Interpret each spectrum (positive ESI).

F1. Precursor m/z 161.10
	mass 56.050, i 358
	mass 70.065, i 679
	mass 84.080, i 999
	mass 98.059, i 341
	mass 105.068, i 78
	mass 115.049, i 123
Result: No annotation. RT 1.1 min.

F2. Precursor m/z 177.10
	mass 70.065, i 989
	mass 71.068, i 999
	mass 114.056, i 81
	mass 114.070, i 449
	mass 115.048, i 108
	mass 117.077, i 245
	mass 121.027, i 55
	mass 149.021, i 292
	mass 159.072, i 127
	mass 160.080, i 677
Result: Likely inorganic or metal-containing ion. This scan alone may not settle the call. Confidence 0.78. RT 1.1 min.

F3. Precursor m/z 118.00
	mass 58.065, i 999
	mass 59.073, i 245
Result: Likely inorganic or metal-containing ion. This scan alone may not settle the call. Confidence 0.78. RT 1.1 min.

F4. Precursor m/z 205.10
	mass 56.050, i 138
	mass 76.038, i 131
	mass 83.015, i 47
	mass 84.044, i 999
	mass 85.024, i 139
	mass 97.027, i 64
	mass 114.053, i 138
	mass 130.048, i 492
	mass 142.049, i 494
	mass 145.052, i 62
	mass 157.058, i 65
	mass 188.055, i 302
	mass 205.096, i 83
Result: Likely inorganic or metal-containing ion. This scan alone may not settle the call. Confidence 0.78. RT 1.1 min.

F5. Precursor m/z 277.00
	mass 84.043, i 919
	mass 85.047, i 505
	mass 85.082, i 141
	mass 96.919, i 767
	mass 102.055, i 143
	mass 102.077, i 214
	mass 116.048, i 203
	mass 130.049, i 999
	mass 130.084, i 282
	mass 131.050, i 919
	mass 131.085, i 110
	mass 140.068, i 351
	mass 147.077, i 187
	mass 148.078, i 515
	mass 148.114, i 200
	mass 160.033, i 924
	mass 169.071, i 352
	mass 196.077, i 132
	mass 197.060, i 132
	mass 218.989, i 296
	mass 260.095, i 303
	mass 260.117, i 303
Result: Likely inorganic or metal-containing ion. This scan alone may not settle the call. Confidence 0.78. RT 1.1 min.

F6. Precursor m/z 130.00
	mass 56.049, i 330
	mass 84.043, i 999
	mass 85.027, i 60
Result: Likely inorganic or metal-containing ion. This scan alone may not settle the call. Confidence 0.78. RT 1.1 min.

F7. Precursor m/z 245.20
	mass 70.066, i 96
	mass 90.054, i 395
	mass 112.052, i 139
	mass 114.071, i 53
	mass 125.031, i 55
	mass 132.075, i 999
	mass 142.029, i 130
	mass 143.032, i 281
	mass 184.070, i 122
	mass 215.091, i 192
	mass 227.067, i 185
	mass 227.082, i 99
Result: Likely inorganic or metal-containing ion. This scan alone may not settle the call. Confidence 0.78. RT 1.1 min.

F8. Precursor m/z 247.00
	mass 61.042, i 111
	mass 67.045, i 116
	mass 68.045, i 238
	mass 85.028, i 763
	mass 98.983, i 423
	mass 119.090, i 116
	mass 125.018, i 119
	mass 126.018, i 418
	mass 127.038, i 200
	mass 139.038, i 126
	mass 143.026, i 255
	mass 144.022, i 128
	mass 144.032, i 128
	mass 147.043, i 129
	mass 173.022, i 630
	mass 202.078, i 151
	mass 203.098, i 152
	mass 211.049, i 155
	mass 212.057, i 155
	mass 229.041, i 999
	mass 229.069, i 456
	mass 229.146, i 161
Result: Likely inorganic or metal-containing ion. This scan alone may not settle the call. Confidence 0.78. RT 1.1 min.

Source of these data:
Species: Mus musculus
Mass spectrometer: ABI Sciex 5600 TripleTOF
Preparation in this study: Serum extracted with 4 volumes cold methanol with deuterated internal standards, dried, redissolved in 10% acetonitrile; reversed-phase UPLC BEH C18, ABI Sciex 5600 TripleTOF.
Material: serum
Treatment: none (chow diet)
Genotype: wild type
Sample: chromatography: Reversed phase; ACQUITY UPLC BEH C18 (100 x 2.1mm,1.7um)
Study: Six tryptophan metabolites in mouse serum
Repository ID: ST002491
